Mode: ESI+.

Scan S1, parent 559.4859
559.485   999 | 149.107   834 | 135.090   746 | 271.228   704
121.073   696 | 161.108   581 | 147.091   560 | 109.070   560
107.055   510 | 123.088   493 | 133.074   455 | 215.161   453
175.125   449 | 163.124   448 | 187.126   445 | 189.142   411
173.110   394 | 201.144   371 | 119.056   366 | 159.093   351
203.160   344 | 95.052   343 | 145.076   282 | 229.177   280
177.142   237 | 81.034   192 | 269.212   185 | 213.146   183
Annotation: Fragments with one fitting formula: 149.107 C9H13N2+, 145.076 C9H9N2+. It comes off at 7.7 min.

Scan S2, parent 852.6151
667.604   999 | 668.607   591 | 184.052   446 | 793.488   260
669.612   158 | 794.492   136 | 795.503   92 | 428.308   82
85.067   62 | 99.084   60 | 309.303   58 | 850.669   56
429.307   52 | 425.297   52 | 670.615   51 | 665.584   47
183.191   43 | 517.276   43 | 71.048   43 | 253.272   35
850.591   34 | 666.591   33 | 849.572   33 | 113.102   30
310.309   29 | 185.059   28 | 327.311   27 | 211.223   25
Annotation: Ion formula probably C48H87NO9P+. It comes off at 8.7 min.
Fragment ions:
71.048 C4H7O+
665.584 C38H82O6P+
667.604 C45H79O3+

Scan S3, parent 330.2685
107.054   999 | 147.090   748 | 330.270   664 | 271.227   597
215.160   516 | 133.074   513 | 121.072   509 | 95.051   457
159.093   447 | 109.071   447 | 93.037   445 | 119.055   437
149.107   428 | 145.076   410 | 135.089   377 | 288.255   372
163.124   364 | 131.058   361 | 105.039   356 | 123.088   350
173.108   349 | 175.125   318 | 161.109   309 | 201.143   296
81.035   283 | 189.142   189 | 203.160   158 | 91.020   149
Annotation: Unknown. It comes off at 8.8 min.

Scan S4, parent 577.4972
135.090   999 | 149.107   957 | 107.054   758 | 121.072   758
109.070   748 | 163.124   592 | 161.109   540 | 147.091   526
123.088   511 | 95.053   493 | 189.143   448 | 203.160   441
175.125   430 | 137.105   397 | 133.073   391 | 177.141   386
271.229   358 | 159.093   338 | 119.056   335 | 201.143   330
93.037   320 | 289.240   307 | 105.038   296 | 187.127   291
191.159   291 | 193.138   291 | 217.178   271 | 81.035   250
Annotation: Fragments with one fitting formula: 149.107 C9H13N2+. It comes off at 7.7 min.

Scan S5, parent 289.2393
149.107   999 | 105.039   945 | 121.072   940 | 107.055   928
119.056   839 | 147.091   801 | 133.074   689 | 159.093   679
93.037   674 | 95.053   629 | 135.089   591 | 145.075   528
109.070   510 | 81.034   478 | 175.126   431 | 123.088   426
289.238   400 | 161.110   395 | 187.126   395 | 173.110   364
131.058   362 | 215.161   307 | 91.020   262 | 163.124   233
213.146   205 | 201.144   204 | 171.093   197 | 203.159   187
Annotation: Fragments with one fitting formula: 149.107 C9H13N2+. It comes off at 8.1 min.

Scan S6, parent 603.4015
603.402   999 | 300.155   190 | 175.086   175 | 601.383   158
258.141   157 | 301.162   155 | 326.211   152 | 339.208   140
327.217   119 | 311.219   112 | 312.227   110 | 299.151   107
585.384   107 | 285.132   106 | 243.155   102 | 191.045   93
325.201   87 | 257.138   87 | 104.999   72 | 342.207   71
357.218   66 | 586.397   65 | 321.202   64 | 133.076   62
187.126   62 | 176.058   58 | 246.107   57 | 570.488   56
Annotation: Unknown. It comes off at 7.9 min.

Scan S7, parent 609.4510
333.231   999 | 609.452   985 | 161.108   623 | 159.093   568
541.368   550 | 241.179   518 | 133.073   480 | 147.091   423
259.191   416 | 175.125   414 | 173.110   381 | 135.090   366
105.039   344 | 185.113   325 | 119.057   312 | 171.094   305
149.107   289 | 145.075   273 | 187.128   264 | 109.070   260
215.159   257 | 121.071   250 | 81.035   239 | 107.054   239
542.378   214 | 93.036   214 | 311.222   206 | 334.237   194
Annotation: Fragments with one fitting formula: 149.107 C9H13N2+, 145.075 C9H9N2+. It comes off at 8.0 min.

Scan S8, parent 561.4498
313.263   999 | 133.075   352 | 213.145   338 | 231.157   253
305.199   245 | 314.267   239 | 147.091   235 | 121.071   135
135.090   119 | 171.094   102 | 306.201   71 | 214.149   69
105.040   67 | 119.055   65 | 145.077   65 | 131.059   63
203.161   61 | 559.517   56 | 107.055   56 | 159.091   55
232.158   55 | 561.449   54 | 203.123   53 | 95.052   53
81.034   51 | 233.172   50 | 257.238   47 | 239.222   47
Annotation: Fragments with one fitting formula: 145.077 C9H9N2+. It comes off at 8.5 min.

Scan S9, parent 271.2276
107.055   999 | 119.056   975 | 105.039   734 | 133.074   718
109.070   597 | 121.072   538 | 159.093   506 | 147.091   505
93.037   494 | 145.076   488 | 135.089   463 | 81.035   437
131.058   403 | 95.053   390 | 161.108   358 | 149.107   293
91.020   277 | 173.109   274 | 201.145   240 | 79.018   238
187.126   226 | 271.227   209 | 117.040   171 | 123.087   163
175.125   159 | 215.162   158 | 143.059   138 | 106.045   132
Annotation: No annotation. It comes off at 8.3 min.

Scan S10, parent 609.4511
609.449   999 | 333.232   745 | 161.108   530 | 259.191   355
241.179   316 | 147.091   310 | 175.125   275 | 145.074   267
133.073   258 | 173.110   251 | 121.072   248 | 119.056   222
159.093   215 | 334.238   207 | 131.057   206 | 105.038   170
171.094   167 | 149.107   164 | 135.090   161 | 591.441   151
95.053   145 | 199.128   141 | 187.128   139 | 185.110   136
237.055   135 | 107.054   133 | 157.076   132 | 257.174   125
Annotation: Fragments with one fitting formula: 157.076 C10H9N2+, 149.107 C9H13N2+. It comes off at 8.7 min.

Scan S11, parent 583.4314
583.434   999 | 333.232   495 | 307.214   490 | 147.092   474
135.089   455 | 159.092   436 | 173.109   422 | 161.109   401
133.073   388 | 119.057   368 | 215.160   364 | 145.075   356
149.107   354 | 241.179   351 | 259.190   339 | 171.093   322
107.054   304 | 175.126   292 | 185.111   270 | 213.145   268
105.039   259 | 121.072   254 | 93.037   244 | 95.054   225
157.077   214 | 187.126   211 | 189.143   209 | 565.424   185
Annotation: Fragments with one fitting formula: 149.107 C9H13N2+. It comes off at 8.5 min.

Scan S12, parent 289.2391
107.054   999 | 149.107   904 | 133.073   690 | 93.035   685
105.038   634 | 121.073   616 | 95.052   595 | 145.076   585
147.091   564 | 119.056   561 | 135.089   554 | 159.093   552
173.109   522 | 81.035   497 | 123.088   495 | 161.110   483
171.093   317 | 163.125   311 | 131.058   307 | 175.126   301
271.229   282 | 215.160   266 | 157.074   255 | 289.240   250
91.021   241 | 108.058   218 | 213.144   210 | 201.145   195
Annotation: Precursor loses H2O to 271.229. Fragments with one fitting formula: 145.076 C9H9N2+. It comes off at 8.7 min.

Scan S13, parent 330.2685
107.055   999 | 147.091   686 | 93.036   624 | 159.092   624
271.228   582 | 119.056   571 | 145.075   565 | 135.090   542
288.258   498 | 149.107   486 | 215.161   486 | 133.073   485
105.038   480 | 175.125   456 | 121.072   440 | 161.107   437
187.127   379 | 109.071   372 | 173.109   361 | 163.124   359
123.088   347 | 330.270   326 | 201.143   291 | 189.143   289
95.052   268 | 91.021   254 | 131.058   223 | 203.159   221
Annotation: Precursor loses C2H2O to 288.258. It comes off at 8.1 min.

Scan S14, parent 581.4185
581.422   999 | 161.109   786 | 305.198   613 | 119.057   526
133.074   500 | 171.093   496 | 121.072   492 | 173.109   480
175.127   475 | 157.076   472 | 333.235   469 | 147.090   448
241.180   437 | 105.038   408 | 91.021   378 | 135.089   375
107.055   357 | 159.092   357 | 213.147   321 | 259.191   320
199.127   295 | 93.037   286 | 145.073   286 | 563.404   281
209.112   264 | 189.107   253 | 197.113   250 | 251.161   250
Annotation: Fragments with one fitting formula: 157.076 C10H9N2+. It comes off at 8.2 min.

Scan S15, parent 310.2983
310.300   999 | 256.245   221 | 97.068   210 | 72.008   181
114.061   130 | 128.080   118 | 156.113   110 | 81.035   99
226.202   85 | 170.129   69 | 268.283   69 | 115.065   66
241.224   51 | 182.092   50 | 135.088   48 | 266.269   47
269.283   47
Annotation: Fragments with one fitting formula: 72.008 C2H2NO2+. It comes off at 8.2 min.

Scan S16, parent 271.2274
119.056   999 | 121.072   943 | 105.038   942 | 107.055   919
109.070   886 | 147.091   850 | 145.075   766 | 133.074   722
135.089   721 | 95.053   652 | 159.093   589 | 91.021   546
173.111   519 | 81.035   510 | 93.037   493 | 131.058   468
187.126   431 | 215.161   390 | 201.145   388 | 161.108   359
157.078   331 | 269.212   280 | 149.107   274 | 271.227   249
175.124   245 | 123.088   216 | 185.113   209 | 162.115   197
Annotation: No confident match or formula. It comes off at 8.9 min.

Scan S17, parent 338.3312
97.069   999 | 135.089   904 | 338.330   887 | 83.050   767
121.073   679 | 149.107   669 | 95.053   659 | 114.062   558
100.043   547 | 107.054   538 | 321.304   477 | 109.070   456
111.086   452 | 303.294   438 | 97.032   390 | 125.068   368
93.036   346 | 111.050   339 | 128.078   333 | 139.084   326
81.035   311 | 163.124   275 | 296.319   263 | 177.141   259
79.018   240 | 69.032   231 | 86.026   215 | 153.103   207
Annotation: Precursor loses NH3 to 321.304, H2O + NH3 to 303.294, C2H2O to 296.319. It comes off at 8.7 min.

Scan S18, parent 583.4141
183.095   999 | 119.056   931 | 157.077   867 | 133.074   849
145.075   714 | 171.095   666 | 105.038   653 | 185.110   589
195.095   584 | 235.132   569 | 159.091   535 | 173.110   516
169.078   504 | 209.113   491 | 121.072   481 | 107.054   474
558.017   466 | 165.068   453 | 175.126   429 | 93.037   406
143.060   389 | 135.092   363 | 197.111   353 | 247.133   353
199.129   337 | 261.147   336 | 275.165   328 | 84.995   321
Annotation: Fragments with one fitting formula: 143.060 C9H7N2+. It comes off at 8.2 min.

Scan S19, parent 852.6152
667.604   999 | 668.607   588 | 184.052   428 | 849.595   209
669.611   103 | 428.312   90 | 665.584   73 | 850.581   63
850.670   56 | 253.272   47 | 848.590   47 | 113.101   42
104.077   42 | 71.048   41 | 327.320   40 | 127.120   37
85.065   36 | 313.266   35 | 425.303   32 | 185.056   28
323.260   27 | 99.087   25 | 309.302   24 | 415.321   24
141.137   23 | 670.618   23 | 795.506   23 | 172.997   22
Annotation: Ion formula probably C48H87NO9P+. It comes off at 8.3 min.
Fragment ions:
71.048 C4H7O+
667.604 C45H79O3+

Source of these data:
Species: Sarcophyton trocheliophorum
MS platform: maXis
Study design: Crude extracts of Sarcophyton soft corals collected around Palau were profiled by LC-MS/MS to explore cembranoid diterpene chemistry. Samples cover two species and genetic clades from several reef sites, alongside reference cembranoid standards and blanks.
Sample metadata: extract: dichloromethane-methanol (1:1); latitude and longitude as deposited: 7.54 N, 134.47 E; method: C18 reverse phase, ESI positive, maXis; setting: West Channel; material: soft coral crude extract
Dataset: Sarcophyton coral samples from Palau
